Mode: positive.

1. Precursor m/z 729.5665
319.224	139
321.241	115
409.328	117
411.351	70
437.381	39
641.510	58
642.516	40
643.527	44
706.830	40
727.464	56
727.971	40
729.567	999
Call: Ion formula probably C43H78NaO7+. RT = 12.4 min.
Peak assignments: 319.224 C18H32NaO3+ | 321.241 C18H34NaO3+ | 409.328 C23H46NaO4+ | 641.510 C39H70NaO5+ (C4H8O2 lost) | 643.527 C39H72NaO5+ (C4H6O2 lost) | 729.567 precursor

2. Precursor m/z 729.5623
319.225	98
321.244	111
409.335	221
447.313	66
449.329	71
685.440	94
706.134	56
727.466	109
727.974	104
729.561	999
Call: Ion formula probably C43H78NaO7+. A better scan would help confirm this. RT = 12.4 min

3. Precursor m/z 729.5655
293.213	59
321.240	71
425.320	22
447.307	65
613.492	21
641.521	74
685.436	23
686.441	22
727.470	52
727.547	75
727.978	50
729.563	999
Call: Ion formula probably C43H78NaO7+. RT = 12.2 min

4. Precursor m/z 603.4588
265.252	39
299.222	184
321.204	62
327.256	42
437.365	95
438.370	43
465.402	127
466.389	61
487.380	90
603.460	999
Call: Ion formula probably C35H64NaO6+. RT = 11.8 min.
Peak assignments: 265.252 C18H33O+ | 299.222 C17H31O4+ | 321.204 C17H30NaO4+ | 437.365 C27H49O4+ | 603.460 precursor

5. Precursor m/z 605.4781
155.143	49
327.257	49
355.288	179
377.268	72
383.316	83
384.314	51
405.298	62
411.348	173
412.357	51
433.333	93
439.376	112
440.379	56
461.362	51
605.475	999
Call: Ion formula C35H66NaO6+; adduct and structure open. Class: Glycerolipids. RT = 12.3 min.
Peak assignments: 155.143 C10H19O+ | 377.268 C21H38NaO4+ | 383.316 C23H43O4+ | 405.298 C23H42NaO4+ | 411.348 C25H47O4+ | 439.376 C25H52NaO4+ | 461.362 C27H50NaO4+ | 605.475 precursor

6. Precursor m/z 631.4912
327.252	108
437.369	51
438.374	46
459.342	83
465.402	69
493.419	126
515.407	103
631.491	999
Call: Ion formula C37H68NaO6+; adduct and structure open. A better scan would help confirm this. RT = 12.4 min

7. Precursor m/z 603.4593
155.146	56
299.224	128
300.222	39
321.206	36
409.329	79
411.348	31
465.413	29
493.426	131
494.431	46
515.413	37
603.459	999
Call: Ion formula probably C35H64NaO6+. RT = 11.8 min.
Peak assignments: 409.329 C23H46NaO4+ | 411.348 C25H47O4+ | 515.413 C33H55O4+ (C2H9NaO2 lost) | 603.459 precursor

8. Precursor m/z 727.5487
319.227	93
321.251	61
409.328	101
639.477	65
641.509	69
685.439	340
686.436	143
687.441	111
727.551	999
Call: Ion formula probably C43H76NaO7+. A better scan would help confirm this. RT = 11.9 min

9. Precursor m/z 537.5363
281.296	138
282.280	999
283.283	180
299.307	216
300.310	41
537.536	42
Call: [M+H]+ of C34H68N2O2; a weak lead is N-[2-(hexadecanoylamino)ethyl]hexadecanamide, CCCCCCCCCCCCCCCC(=O)NCCNC(=O)CCCCCCCCCCCCCCC or something close to it. Class: Fatty Acyls. RT = 12.0 min.
Chance of each structure for C34H68N2O2 [M+H]+: N-[2-(hexadecanoylamino)ethyl]hexadecanamide, CCCCCCCCCCCCCCCC(=O)NCCNC(=O)CCCCCCCCCCCCCCC 0.68 | something else 0.32
Peak assignments: 281.296 C18H37N2+ | 282.280 C18H36NO+ | 299.307 C18H39N2O+ | 537.536 precursor

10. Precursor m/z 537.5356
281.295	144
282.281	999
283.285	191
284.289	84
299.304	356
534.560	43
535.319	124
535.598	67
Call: [M+H]+ of C34H68N2O2; a weak lead is N-[2-(hexadecanoylamino)ethyl]hexadecanamide, CCCCCCCCCCCCCCCC(=O)NCCNC(=O)CCCCCCCCCCCCCCC or something close to it. A better scan would help confirm this. RT = 12.1 min.
Chance of each structure for C34H68N2O2 [M+H]+: N-[2-(hexadecanoylamino)ethyl]hexadecanamide, CCCCCCCCCCCCCCCC(=O)NCCNC(=O)CCCCCCCCCCCCCCC 0.62 | something else 0.38
Peak assignments: 281.295 C18H37N2+ | 282.281 C18H36NO+

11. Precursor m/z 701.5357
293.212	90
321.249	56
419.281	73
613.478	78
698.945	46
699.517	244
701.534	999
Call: Ion formula probably C41H74NaO7+. A better scan would help confirm this. RT = 11.6 min

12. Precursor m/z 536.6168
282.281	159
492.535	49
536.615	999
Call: Ion formula probably C37H78N+. A better scan would help confirm this. RT = 12.6 min

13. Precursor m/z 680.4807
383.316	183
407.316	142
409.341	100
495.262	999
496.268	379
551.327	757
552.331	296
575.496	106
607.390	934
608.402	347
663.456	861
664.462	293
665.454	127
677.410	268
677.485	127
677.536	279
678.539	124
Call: Ion formula probably C42H67NO4P+. Class: Organic phosphoric acids and derivatives. RT = 11.8 min.
Peak assignments: 551.327 C34H48O4P+ | 607.390 C38H56O4P+ (C4H11N lost) | 608.402 C38H57O4P+• | 663.456 C42H64O4P+ (NH3 lost)

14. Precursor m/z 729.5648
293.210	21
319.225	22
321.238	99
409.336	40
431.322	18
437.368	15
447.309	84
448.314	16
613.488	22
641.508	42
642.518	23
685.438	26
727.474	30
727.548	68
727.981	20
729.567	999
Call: Ion formula probably C43H78NaO7+. A better scan would help confirm this. RT = 12.2 min

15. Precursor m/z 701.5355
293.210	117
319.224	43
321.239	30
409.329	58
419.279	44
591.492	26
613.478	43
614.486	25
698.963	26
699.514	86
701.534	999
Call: Ion formula probably C41H74NaO7+. RT = 11.7 min.
Peak assignments: 319.224 C18H32NaO3+ | 321.239 C18H34NaO3+ | 409.329 C23H46NaO4+ | 701.534 precursor

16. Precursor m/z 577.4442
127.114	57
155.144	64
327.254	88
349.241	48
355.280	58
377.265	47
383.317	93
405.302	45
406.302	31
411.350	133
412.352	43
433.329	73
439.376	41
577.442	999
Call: Ion formula probably C33H62NaO6+. RT = 11.7 min.
Peak assignments: 327.254 C19H35O4+ | 377.265 C21H38NaO4+ | 383.317 C23H43O4+ | 411.350 C25H47O4+ | 433.329 C25H46NaO4+ | 439.376 C25H52NaO4+ | 577.442 precursor

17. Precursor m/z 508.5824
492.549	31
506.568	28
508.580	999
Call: Ion formula C35H74N+; adduct and structure open. A better scan would help confirm this. RT = 12.0 min.
Chance of each structure for C35H74N [M]+: trioctyl(undecyl)azanium, CCCCCCCCCCC[N+](CCCCCCCC)(CCCCCCCC)CCCCCCCC 0.05 | triheptyl(tetradecyl)azanium, CCCCCCCCCCCCCC[N+](CCCCCCC)(CCCCCCC)CCCCCCC 0.04 | ethyl-tri(undecyl)azanium, CCCCCCCCCCC[N+](CC)(CCCCCCCCCCC)CCCCCCCCCCC 0.03 | something else 0.88
Peak assignments: 492.549 C34H70N+ (CH4 lost) | 508.580 precursor

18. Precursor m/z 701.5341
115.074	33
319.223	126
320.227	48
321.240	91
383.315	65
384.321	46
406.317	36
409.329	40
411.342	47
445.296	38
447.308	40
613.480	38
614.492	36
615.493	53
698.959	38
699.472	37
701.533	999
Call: Ion formula probably C41H74NaO7+. A better scan would help confirm this. RT = 11.9 min

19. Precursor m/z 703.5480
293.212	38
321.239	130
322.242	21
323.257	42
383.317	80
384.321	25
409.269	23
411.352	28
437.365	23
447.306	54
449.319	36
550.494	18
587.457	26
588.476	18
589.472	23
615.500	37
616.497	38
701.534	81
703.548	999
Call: Ion formula probably C41H76NaO7+. RT = 12.2 min

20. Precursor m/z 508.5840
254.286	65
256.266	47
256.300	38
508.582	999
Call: Ion formula probably C35H74N+. A better scan would help confirm this. RT = 11.9 min

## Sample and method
Source given for the study: food metagenome
Acquired on: maXis
Material: Cake_or_cupcake_chocolate_devils_food_or_fudge_with_icing_or_filling
Setting: solid material, frozen
Method: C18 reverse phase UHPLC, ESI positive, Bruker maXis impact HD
Food category: food_source_complex
Extract: ethanol-water (19:1)
Data set: GFOP - Food - Beverage - Data set 1
Tags: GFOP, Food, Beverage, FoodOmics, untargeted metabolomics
